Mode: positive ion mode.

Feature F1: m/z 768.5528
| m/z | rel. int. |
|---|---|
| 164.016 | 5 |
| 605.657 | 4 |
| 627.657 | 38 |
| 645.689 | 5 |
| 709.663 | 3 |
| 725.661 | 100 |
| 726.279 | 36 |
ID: Composition C41H80NNaO8P+; not identified further. This scan alone may not settle the call. Some main peaks are unassigned, so the spectrum may be mixed. Retention 1348 s.

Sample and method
Sample origin: Homo sapiens
Instrument: LTQ Orbitrap Velos
Preparation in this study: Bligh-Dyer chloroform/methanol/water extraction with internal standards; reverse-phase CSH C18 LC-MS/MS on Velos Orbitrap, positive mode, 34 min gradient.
Material: cells
Time: 48 h
Strain: HEK293T
Treatment: viral protein orf6 plasmid
Study: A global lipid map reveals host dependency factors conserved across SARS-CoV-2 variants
